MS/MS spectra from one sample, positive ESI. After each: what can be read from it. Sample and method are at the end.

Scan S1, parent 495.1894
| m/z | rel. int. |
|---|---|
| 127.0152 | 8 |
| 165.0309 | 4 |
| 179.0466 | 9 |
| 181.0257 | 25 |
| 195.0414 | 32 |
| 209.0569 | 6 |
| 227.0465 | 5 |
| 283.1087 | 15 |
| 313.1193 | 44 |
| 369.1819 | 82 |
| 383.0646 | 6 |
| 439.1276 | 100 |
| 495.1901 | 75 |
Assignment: Losses from the precursor: C4H8 to 439.1276. Ranked ion formulas (unconfirmed): C21H37O9P2+ 0.78. Top candidate: [M+H]+ of C21H36O9P2. If C21H37O9P2+: fragments: 439.1276 C17H29O9P2+, 383.0646 C13H21O9P2+, 369.1819 C19H30O5P+, 313.1193 C15H22O5P+, 283.1087 C14H20O4P+, 227.0465 C10H12O4P+, 209.0569 C7H14O5P+, 195.0414 C6H12O5P+, 181.0257 C5H10O5P+, 179.0466 C6H12O4P+, 127.0152 C2H8O4P+. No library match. Observed at 4.6 min.

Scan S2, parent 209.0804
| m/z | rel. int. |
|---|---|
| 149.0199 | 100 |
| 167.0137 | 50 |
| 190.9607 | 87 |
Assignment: Tentative composition C11H13O4+. A better scan would help confirm this. Some main peaks are unassigned, so the spectrum may be mixed. Observed at 4.7 min.

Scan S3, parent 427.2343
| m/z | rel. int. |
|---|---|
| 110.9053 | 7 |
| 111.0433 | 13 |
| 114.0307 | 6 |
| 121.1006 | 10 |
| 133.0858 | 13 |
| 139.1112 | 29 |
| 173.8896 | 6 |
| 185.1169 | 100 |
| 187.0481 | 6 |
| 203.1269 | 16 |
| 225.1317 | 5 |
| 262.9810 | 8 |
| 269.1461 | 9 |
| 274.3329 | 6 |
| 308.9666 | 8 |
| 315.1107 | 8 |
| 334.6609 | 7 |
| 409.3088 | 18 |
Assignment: Fragments with one fitting formula: 139.1112 C9H15O+, 133.0858 C6H13O3+, 121.1006 C9H13+. Formula: undetermined. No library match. Observed at 4.7 min.

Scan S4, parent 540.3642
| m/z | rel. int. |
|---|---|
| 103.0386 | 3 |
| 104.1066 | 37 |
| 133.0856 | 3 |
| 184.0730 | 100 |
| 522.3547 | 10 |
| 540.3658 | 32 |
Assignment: Ion C26H55NO8P+, likely [M+H]+ of C26H54NO8P; structure open. Likely class: Glycerophospholipids. (p = 0.87). Observed at 4.7 min.
Fragment ions: 104.1066 C5H14NO+ | 184.0730 C5H15NO4P+ | 522.3547 C26H53NO7P+ (loss of H2O) | 540.3658 C26H55NO8P+ (precursor)

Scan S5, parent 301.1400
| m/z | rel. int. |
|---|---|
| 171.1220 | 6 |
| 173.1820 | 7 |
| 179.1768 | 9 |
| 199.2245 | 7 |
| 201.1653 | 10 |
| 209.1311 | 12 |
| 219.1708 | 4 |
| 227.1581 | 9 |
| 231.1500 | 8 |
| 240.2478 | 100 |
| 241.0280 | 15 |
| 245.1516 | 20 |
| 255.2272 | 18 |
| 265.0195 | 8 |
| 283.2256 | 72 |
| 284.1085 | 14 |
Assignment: Ion formula C16H22NaO4+; adduct and structure open. This ion alone may not settle the call. Observed at 4.8 min.

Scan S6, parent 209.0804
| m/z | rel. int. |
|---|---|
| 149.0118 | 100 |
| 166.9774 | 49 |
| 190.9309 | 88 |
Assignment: Tentative composition C11H13O4+. A better scan would help confirm this. Some main peaks are unassigned, so the spectrum may be mixed. Observed at 4.9 min.

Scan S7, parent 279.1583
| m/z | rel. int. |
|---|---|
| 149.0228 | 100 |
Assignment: Ion C16H23O4+, likely [M+H]+ of C16H22O4; structure open. Likely class: Benzene and substituted derivatives. (p = 0.77). Observed at 4.9 min.
Ranked candidates for C16H22O4 [M+H]+: Dibutyl phthalate, CCCCOC(=O)c1ccccc1C(=O)OCCCC: 0.27 | Diisobutyl phthalate, CC(C)COC(=O)c1ccccc1C(=O)OCC(C)C: 0.07 | Octyl hydrogen phthalate, CCCCCCCCOC(=O)c1ccccc1C(=O)O: 0.06 | not listed: 0.60
Fragment ions: 149.0228 C8H5O3+ (loss of C8H18O)

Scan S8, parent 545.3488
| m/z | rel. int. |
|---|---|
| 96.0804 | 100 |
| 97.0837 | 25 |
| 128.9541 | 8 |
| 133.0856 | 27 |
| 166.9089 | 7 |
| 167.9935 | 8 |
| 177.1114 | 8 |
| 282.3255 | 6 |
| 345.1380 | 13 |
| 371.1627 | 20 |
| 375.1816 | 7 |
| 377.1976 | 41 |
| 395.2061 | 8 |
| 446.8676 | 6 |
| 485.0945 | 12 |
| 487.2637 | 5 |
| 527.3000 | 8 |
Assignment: Fragments with one fitting formula: 133.0856 C6H13O3+, 96.0804 C6H10N+. Often a marker: 133.0856 (polyethylene glycol unit); isomers are possible. Formula: undetermined. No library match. Observed at 4.9 min.

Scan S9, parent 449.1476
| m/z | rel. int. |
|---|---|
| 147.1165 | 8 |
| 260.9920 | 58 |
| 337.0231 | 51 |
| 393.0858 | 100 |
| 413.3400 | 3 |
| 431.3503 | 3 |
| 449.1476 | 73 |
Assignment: Losses from the precursor: C4H8 to 393.0858. Fragments with one fitting formula: 147.1165 C11H15+. Ranked ion formulas (unconfirmed): C19H31O8P2+ 0.36; C24H27NaO5P+ 0.15. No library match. Observed at 5.0 min.

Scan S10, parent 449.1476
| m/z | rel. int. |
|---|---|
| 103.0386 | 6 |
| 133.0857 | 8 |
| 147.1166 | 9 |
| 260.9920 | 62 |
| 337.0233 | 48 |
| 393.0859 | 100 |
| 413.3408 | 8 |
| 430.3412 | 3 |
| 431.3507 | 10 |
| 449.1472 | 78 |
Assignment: Losses from the precursor: C4H8 to 393.0859. Fragments with one fitting formula: 147.1166 C11H15+, 133.0857 C6H13O3+, 103.0386 C4H7O3+. Ranked ion formulas (unconfirmed): C20H25N4O6S+ 0.39; C19H31O8P2+ 0.34. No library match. Observed at 5.1 min.

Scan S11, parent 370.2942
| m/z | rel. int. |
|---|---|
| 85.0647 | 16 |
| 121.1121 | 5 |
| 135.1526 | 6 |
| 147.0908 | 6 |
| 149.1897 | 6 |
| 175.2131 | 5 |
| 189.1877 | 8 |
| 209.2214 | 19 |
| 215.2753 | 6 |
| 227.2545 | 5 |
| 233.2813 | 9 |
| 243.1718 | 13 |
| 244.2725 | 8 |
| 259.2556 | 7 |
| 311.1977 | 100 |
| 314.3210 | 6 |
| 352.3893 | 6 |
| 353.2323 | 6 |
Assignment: Tentative composition C21H40NO4+. Some main peaks are unassigned, so the spectrum may be mixed. Observed at 5.2 min.

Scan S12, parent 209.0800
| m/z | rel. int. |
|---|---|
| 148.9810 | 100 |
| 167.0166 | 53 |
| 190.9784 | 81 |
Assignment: Tentative composition C11H13O4+. Some main peaks are unassigned, so the spectrum may be mixed. Observed at 5.2 min.

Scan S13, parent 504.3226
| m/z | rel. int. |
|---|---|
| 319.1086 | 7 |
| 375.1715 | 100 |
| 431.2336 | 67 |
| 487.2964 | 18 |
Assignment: Tentative composition C29H47NO4P+. (p = 0.59). Observed at 5.2 min.
Ranked candidates for C29H43O4P [M+NH4]+: CC(C)(C)c1cc2c(c(C(C)(C)C)c1)OP(=O)(O)Oc1c(cc(C(C)(C)C)cc1C(C)(C)C)C2: 0.47 | not listed: 0.53
Fragment ions: 319.1086 C17H20O4P+ (loss of C12H27N) | 375.1715 C21H28O4P+ (loss of C8H19N) | 431.2336 C25H36O4P+ (loss of C4H11N) | 487.2964 C29H44O4P+ (loss of NH3)

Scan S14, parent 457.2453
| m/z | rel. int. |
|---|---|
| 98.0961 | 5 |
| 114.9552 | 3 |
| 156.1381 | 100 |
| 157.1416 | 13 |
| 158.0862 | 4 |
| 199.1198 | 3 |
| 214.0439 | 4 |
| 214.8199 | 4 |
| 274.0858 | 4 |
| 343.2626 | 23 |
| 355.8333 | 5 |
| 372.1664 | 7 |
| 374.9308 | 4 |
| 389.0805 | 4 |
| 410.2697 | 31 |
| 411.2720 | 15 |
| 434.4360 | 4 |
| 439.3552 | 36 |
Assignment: Fragments with one fitting formula: 156.1381 C9H18NO+, 98.0961 C6H12N+. Formula: undetermined. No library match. Observed at 5.3 min.

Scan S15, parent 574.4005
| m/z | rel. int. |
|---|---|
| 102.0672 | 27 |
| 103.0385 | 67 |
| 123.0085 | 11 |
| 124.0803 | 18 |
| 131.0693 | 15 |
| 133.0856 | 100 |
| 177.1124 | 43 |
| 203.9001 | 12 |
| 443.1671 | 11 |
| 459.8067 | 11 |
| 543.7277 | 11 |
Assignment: Fragments with one fitting formula: 133.0856 C6H13O3+, 103.0385 C4H7O3+. Often a marker: 133.0856 (polyethylene glycol unit); isomers are possible. Formula: undetermined. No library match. Observed at 5.3 min.

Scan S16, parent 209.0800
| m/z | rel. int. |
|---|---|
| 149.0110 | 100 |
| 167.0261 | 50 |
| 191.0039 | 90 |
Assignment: Tentative composition C11H13O4+. A better scan would help confirm this. Some main peaks are unassigned, so the spectrum may be mixed. Observed at 5.4 min.

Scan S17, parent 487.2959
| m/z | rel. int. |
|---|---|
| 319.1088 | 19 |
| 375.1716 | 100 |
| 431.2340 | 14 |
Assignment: Tentatively CC(C)(C)c1cc2c(c(C(C)(C)C)c1)OP(=O)(O)Oc1c(cc(C(C)(C)C)cc1C(C)(C)C)C2 (C29H43O4P, [M+H]+). Likely class: Organic phosphoric acids and derivatives. (p = 0.53). Observed at 5.4 min.
Ranked candidates for C29H43O4P [M+H]+: CC(C)(C)c1cc2c(c(C(C)(C)C)c1)OP(=O)(O)Oc1c(cc(C(C)(C)C)cc1C(C)(C)C)C2: 0.53 | CC(C)(C)c1ccc2c(C(C)(C)C)c1Cc1c(C(C)(C)C)ccc(c1C(C)(C)C)OP(=O)(O)O2: 0.04 | COP1(=O)Oc2c(cc(C(C)(C)C)cc2C(C)(C)C)-c2cc(C(C)(C)C)cc(C(C)(C)C)c2O1: 0.04 | CC(C)(C)c1cc2c(c(C(C)(C)C)c1)Cc1c(cc(C(C)(C)C)cc1C(C)(C)C)OP(=O)(O)O2: 0.04 | not listed: 0.35
Fragment ions: 319.1088 C17H20O4P+ (loss of C12H24) | 375.1716 C21H28O4P+ (loss of C8H16) | 431.2340 C25H36O4P+ (loss of C4H8)

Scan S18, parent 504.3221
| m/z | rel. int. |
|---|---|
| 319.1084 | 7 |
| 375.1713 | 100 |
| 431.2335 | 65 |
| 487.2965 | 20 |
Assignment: Tentative composition C29H47NO4P+. (p = 0.59). Observed at 5.6 min.
Ranked candidates for C29H43O4P [M+NH4]+: CC(C)(C)c1cc2c(c(C(C)(C)C)c1)OP(=O)(O)Oc1c(cc(C(C)(C)C)cc1C(C)(C)C)C2: 0.47 | not listed: 0.53
Fragment ions: 319.1084 C17H20O4P+ (loss of C12H27N) | 375.1713 C21H28O4P+ (loss of C8H19N) | 431.2335 C25H36O4P+ (loss of C4H11N) | 487.2965 C29H44O4P+ (loss of NH3)

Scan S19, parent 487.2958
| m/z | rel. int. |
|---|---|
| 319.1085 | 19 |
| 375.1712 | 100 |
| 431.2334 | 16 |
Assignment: Tentatively CC(C)(C)c1cc2c(c(C(C)(C)C)c1)OP(=O)(O)Oc1c(cc(C(C)(C)C)cc1C(C)(C)C)C2 (C29H43O4P, [M+H]+). Likely class: Organic phosphoric acids and derivatives. (p = 0.54). Observed at 5.7 min.
Ranked candidates for C29H43O4P [M+H]+: CC(C)(C)c1cc2c(c(C(C)(C)C)c1)OP(=O)(O)Oc1c(cc(C(C)(C)C)cc1C(C)(C)C)C2: 0.54 | CC(C)(C)c1ccc2c(C(C)(C)C)c1Cc1c(C(C)(C)C)ccc(c1C(C)(C)C)OP(=O)(O)O2: 0.04 | COP1(=O)Oc2c(cc(C(C)(C)C)cc2C(C)(C)C)-c2cc(C(C)(C)C)cc(C(C)(C)C)c2O1: 0.04 | CC(C)(C)c1cc2c(c(C(C)(C)C)c1)Cc1c(cc(C(C)(C)C)cc1C(C)(C)C)OP(=O)(O)O2: 0.04 | not listed: 0.34
Fragment ions: 319.1085 C17H20O4P+ (loss of C12H24) | 375.1712 C21H28O4P+ (loss of C8H16) | 431.2334 C25H36O4P+ (loss of C4H8)

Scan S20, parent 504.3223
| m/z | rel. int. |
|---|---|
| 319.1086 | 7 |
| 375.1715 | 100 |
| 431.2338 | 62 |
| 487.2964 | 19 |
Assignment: Tentative composition C29H47NO4P+. (p = 0.59). Observed at 5.7 min.
Ranked candidates for C29H43O4P [M+NH4]+: CC(C)(C)c1cc2c(c(C(C)(C)C)c1)OP(=O)(O)Oc1c(cc(C(C)(C)C)cc1C(C)(C)C)C2: 0.47 | not listed: 0.53
Fragment ions: 319.1086 C17H20O4P+ (loss of C12H27N) | 375.1715 C21H28O4P+ (loss of C8H19N) | 431.2338 C25H36O4P+ (loss of C4H11N) | 487.2964 C29H44O4P+ (loss of NH3)

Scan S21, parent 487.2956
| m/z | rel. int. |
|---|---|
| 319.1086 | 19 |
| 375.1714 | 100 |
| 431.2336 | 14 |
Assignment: Tentatively CC(C)(C)c1cc2c(c(C(C)(C)C)c1)OP(=O)(O)Oc1c(cc(C(C)(C)C)cc1C(C)(C)C)C2 (C29H43O4P, [M+H]+). Likely class: Organic phosphoric acids and derivatives. (p = 0.54). Observed at 5.9 min.
Ranked candidates for C29H43O4P [M+H]+: CC(C)(C)c1cc2c(c(C(C)(C)C)c1)OP(=O)(O)Oc1c(cc(C(C)(C)C)cc1C(C)(C)C)C2: 0.54 | CC(C)(C)c1ccc2c(C(C)(C)C)c1Cc1c(C(C)(C)C)ccc(c1C(C)(C)C)OP(=O)(O)O2: 0.04 | COP1(=O)Oc2c(cc(C(C)(C)C)cc2C(C)(C)C)-c2cc(C(C)(C)C)cc(C(C)(C)C)c2O1: 0.04 | CC(C)(C)c1cc2c(c(C(C)(C)C)c1)Cc1c(cc(C(C)(C)C)cc1C(C)(C)C)OP(=O)(O)O2: 0.04 | not listed: 0.34
Fragment ions: 319.1086 C17H20O4P+ (loss of C12H24) | 375.1714 C21H28O4P+ (loss of C8H16) | 431.2336 C25H36O4P+ (loss of C4H8)

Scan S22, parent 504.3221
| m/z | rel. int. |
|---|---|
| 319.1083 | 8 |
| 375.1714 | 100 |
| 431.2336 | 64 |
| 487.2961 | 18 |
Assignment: Tentative composition C29H47NO4P+. (p = 0.59). Observed at 5.9 min.
Ranked candidates for C29H43O4P [M+NH4]+: CC(C)(C)c1cc2c(c(C(C)(C)C)c1)OP(=O)(O)Oc1c(cc(C(C)(C)C)cc1C(C)(C)C)C2: 0.47 | not listed: 0.53
Fragment ions: 319.1083 C17H20O4P+ (loss of C12H27N) | 375.1714 C21H28O4P+ (loss of C8H19N) | 431.2336 C25H36O4P+ (loss of C4H11N) | 487.2961 C29H44O4P+ (loss of NH3)

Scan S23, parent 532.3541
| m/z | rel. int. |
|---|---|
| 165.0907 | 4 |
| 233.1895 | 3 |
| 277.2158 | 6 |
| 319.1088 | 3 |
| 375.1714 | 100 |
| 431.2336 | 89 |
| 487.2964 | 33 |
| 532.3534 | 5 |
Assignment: Losses from the precursor: C2H7N to 487.2964. Ranked ion formulas (unconfirmed): C31H51NO4P+ 0.11. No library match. Observed at 5.9 min.

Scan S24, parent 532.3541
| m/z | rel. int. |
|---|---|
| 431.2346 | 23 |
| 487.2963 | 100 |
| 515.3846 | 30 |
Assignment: Losses from the precursor: C2H7N to 487.2963. Ranked ion formulas (unconfirmed): C31H51NO4P+ 0.60; C38H46NO+ 0.12. Top candidate: [M+H]+ of C31H50NO4P. If C31H51NO4P+: main product ions: 487.2963 C29H44O4P+, 431.2346 C25H36O4P+. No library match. Observed at 5.9 min.

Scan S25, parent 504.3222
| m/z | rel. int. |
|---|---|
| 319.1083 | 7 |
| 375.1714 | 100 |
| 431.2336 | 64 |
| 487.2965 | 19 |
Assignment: Tentative composition C29H47NO4P+. (p = 0.59). Observed at 6.0 min.
Ranked candidates for C29H43O4P [M+NH4]+: CC(C)(C)c1cc2c(c(C(C)(C)C)c1)OP(=O)(O)Oc1c(cc(C(C)(C)C)cc1C(C)(C)C)C2: 0.47 | not listed: 0.53
Fragment ions: 319.1083 C17H20O4P+ (loss of C12H27N) | 375.1714 C21H28O4P+ (loss of C8H19N) | 431.2336 C25H36O4P+ (loss of C4H11N) | 487.2965 C29H44O4P+ (loss of NH3)

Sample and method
Species: Homo sapiens
MS platform: LTQ Velos ETD
Study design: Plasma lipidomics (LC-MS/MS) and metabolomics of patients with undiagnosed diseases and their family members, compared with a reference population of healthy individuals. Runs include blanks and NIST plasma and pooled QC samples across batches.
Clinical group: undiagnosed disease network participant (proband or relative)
Method: LC-MS/MS lipidomics, positive mode
Material: blood plasma
Title: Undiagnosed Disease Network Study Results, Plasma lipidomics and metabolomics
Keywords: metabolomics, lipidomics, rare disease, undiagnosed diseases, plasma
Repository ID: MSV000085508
